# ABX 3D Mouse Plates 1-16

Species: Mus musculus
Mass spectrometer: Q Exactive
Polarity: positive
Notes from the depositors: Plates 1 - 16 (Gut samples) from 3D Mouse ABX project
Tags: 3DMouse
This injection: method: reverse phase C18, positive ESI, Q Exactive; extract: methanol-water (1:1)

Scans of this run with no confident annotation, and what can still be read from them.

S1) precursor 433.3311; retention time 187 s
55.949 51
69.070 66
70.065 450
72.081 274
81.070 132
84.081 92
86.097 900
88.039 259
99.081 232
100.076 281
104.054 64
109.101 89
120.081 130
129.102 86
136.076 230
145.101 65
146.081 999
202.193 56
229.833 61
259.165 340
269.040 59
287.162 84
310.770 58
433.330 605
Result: By mass alone: 146.081 C6H12NO3+, 145.101 C11H13+, 136.076 C8H10NO+, 129.102 C6H13N2O+, 120.081 C8H10N+, 109.101 C8H13+, 100.076 C5H10NO+, 99.081 C6H11O+, 88.039 C3H6NO2+, 86.097 C5H12N+, 84.081 C5H10N+, 81.070 C6H9+, 72.081 C4H10N+, 70.065 C4H8N+, 69.070 C5H9+. No confident formula. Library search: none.

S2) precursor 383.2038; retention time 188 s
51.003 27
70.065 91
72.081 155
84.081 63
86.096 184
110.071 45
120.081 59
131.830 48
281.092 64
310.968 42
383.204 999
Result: By mass alone: 120.081 C8H10N+, 110.071 C5H8N3+, 86.096 C5H12N+, 84.081 C5H10N+, 72.081 C4H10N+, 70.065 C4H8N+. Formula candidates: C16H27N6O5+, score 0.12. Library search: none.

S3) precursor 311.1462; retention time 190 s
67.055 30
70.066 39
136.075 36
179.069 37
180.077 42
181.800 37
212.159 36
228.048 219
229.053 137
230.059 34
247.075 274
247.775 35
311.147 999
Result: By mass alone: 70.066 C4H8N+, 67.055 C5H7+. No confident formula. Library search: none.

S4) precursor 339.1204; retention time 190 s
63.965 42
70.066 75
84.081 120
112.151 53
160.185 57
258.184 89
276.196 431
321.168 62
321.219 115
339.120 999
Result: By mass alone: 84.081 C5H10N+, 70.066 C4H8N+. No confident formula. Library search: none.

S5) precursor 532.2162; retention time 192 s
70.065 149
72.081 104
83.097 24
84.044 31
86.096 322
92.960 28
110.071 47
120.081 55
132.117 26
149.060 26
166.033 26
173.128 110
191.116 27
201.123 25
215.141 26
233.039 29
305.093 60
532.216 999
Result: By mass alone: 173.128 C8H17N2O2+, 120.081 C8H10N+, 110.071 C5H8N3+, 86.096 C5H12N+, 84.044 C4H6NO+, 72.081 C4H10N+, 70.065 C4H8N+. No confident formula. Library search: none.

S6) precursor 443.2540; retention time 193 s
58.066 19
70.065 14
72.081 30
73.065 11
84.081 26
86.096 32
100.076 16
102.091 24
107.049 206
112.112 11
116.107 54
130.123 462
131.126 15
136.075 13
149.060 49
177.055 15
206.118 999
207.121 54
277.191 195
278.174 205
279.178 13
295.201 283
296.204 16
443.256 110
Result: Ion C25H35N2O5+, likely [M+H]+ of C25H34N2O5; structure open. (p = 0.81).
Possible structures for C25H34N2O5 [M+H]+ (probability): O=C(CCc1ccc(O)cc1)NCCCN(CCCCO)C(=O)CCc1ccc(O)cc1 (in silico) (18%); something else (82%)
Peak formulas, by exact mass: 107.049 C7H7O+; 116.107 C6H14NO+; 130.123 C7H16NO+; 149.060 C9H9O2+; 206.118 C12H16NO2+; 277.191 C16H25N2O2+; 278.174 C16H24NO3+; 295.201 C16H27N2O3+; 443.256 precursor

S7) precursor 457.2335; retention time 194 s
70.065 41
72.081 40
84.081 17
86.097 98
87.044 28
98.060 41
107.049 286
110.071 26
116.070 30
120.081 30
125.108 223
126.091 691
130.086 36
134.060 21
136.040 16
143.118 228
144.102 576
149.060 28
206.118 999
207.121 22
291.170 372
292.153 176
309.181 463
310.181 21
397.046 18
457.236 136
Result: Ion formula probably C25H33N2O6+. (p = 0.50).
Possible structures for C25H32N2O6 [M+H]+ (probability): O=C(O)CCCN(CCCNC(=O)CCc1ccc(O)cc1)C(=O)CCc1ccc(O)cc1 (in silico) (12%); something else (88%)
Peak formulas, by exact mass: 70.065 C4H8N+; 72.081 C4H10N+; 86.097 C5H12N+; 98.060 C5H8NO+; 107.049 C7H7O+; 125.108 C7H13N2+; 126.091 C7H12NO+; 143.118 C7H15N2O+; 144.102 C7H14NO2+; 206.118 C12H16NO2+; 291.170 C16H23N2O3+; 292.153 C16H22NO4+; 309.181 C16H25N2O4+; 457.236 precursor

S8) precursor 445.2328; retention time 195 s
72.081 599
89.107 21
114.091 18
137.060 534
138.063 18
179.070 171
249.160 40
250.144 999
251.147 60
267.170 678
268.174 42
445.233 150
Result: [M+H]+ of C24H32N2O6; best candidate, uncertain: JBIR-94, COc1cc(CCC(=O)NCCCCNC(=O)CCc2ccc(O)c(OC)c2)ccc1O. Class: Phenols. (p = 0.70).
Possible structures for C24H32N2O6 [M+H]+ (probability): JBIR-94, COc1cc(CCC(=O)NCCCCNC(=O)CCc2ccc(O)c(OC)c2)ccc1O (70%); something else (30%)
Peak formulas, by exact mass: 72.081 C4H10N+; 137.060 C8H9O2+; 179.070 C10H11O3+; 250.144 C14H20NO3+; 267.170 C14H23N2O3+; 445.233 precursor

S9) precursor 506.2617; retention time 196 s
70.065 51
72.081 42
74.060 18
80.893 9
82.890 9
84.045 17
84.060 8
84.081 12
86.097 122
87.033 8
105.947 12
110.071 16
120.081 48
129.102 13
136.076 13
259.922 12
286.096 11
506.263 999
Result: Ion formula probably C20H44NO11S+. Another ion of the same compound would help confirm this. (p = 0.61).
Peak formulas, by exact mass: 70.065 C4H8N+; 72.081 C4H10N+; 74.060 C3H8NO+; 84.045 C4H6NO+; 84.081 C5H10N+; 86.097 C5H12N+; 120.081 C8H10N+; 136.076 C8H10NO+; 286.096 C9H20NO7S+; 506.263 precursor

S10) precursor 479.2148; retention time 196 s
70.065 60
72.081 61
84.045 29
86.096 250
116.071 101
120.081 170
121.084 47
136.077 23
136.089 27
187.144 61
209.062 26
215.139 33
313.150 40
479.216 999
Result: By mass alone: 120.081 C8H10N+, 116.071 C5H10NO2+, 86.096 C5H12N+, 84.045 C4H6NO+, 72.081 C4H10N+, 70.065 C4H8N+. No confident formula. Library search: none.

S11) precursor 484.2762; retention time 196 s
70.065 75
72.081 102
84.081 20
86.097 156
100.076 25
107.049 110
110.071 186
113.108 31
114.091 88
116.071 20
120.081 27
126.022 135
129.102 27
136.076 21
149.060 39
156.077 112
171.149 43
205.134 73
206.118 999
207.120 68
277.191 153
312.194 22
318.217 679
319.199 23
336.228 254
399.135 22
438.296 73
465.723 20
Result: By mass alone: 156.077 C6H10N3O2+, 114.091 C6H12NO+, 110.071 C5H8N3+, 107.049 C7H7O+, 86.097 C5H12N+, 72.081 C4H10N+, 70.065 C4H8N+. Formula candidates: C22H38N5O7+, score 0.21. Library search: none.

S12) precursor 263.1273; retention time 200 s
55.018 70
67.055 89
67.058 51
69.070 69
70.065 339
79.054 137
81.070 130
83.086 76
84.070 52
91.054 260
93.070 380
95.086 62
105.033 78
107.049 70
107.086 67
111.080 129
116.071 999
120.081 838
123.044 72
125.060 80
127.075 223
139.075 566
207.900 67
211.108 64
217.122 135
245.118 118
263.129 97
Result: Precursor loses H2O to 245.118, CH2O2 to 217.122. By mass alone: 127.075 C7H11O2+, 125.060 C7H9O2+, 123.044 C7H7O2+, 120.081 C8H10N+, 116.071 C5H10NO2+, 111.080 C7H11O+, 107.086 C8H11+, 95.086 C7H11+, 93.070 C7H9+, 91.054 C7H7+, 83.086 C6H11+, 81.070 C6H9+, 79.054 C6H7+, 70.065 C4H8N+, 69.070 C5H9+, 67.055 C5H7+, 55.018 C3H3O+. No confident formula. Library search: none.

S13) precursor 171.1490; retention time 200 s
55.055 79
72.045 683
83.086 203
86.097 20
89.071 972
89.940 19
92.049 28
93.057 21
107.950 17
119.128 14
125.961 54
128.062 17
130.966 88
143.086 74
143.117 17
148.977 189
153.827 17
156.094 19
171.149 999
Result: [M+H]+ of C9H18N2O; best candidate, uncertain: 3-Cyclohexyl-1,1-dimethylurea, CN(C)C(=O)NC1CCCCC1. (p = 0.55).
Possible structures for C9H18N2O [M+H]+ (probability): 3-Cyclohexyl-1,1-dimethylurea, CN(C)C(=O)NC1CCCCC1 (55%); something else (45%)
Peak formulas, by exact mass: 55.055 C4H7+; 72.045 C3H6NO+ (C6H13N lost); 83.086 C6H11+ (C3H8N2O lost); 89.071 C3H9N2O+ (C6H10 lost); 171.149 precursor

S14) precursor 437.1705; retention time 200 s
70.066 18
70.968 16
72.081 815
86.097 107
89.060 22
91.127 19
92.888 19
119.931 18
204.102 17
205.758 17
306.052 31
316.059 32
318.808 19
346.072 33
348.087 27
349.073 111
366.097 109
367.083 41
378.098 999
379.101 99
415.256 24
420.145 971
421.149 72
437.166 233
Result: Ion formula probably C24H25N2O6+. (p = 0.82).
Peak formulas, by exact mass: 72.081 C4H10N+; 86.097 C5H12N+; 366.097 C20H16NO6+ (C4H9N lost); 378.098 C21H16NO6+ (C3H9N lost); 420.145 C24H22NO6+ (NH3 lost); 437.166 precursor

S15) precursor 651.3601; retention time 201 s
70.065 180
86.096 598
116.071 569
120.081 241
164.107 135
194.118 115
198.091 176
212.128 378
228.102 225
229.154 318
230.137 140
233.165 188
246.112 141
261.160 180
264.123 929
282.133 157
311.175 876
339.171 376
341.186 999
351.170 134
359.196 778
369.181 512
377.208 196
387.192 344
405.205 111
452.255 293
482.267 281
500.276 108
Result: Ion formula probably C32H51N4O10+. (p = 0.64).
Peak formulas, by exact mass: 70.065 C4H8N+; 86.096 C5H12N+; 116.071 C5H10NO2+; 120.081 C8H10N+; 164.107 C10H14NO+; 194.118 C11H16NO2+; 198.091 C13H12NO+; 212.128 C11H18NO3+; 228.102 C14H14NO2+; 229.154 C11H21N2O3+; 233.165 C14H21N2O+; 246.112 C14H16NO3+; 261.160 C15H21N2O2+; 264.123 C14H18NO4+; 282.133 C14H20NO5+; 311.175 C19H23N2O2+; 339.171 C20H23N2O3+; 341.186 C20H25N2O3+; 351.170 C21H23N2O3+; 359.196 C20H27N2O4+; 369.181 C21H25N2O4+; 377.208 C20H29N2O5+; 387.192 C21H27N2O5+; 452.255 C28H36O5+•; 482.267 C29H38O6+•; 500.276 C27H38N3O6+

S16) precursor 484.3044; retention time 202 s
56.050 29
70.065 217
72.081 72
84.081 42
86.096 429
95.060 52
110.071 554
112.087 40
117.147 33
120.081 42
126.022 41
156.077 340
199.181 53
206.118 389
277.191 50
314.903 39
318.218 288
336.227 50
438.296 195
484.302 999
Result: By mass alone: 156.077 C6H10N3O2+, 120.081 C8H10N+, 112.087 C5H10N3+, 110.071 C5H8N3+, 95.060 C5H7N2+, 86.096 C5H12N+, 84.081 C5H10N+, 72.081 C4H10N+, 70.065 C4H8N+, 56.050 C3H6N+. No confident formula. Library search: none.

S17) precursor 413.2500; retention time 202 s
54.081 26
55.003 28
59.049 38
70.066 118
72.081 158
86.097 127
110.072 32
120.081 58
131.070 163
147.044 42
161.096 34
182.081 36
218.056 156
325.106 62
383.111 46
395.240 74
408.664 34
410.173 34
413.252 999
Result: Precursor loses H2O to 395.240. By mass alone: 131.070 C6H11O3+, 120.081 C8H10N+, 86.097 C5H12N+, 72.081 C4H10N+, 70.066 C4H8N+, 59.049 C3H7O+. No confident formula. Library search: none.

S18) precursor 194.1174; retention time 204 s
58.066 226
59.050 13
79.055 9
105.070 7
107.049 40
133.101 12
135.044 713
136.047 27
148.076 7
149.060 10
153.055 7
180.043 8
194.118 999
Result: [M]+ of C11H16NO2; best candidate, uncertain: (4-carboxyphenyl)methyl-trimethylazanium, C[N+](C)(C)Cc1ccc(C(=O)O)cc1. (p = 0.58).
Possible structures for C11H16NO2 [M]+ (probability): (4-carboxyphenyl)methyl-trimethylazanium, C[N+](C)(C)Cc1ccc(C(=O)O)cc1 (58%); (3-carboxyphenyl)methyl-trimethylazanium, C[N+](C)(C)Cc1cccc(C(=O)O)c1 (6%); something else (36%)
Peak formulas, by exact mass: 58.066 C3H8N+; 107.049 C7H7O+ (C4H9NO lost); 135.044 C8H7O2+ (C3H9N lost); 194.118 precursor

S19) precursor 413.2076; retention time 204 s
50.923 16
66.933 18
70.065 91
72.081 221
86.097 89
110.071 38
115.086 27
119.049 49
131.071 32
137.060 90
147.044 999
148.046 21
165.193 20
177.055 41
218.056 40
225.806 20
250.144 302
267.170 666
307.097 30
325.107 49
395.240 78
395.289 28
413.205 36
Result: Ion C23H29N2O5+, likely [M+H]+ of C23H28N2O5; structure open. A better scan would help confirm this. (p = 0.71).
Possible structures for C23H28N2O5 [M+H]+ (probability): COc1cc(C=CC(=O)NCCCCNC(=O)CCc2ccc(O)cc2)ccc1O (in silico) (12%); something else (88%)
Peak formulas, by exact mass: 70.065 C4H8N+; 72.081 C4H10N+; 86.097 C5H12N+; 119.049 C8H7O+; 137.060 C8H9O2+; 147.044 C9H7O2+; 177.055 C10H9O3+; 250.144 C14H20NO3+; 267.170 C14H23N2O3+; 325.107 C19H17O5+ (C4H12N2 lost); 413.205 precursor
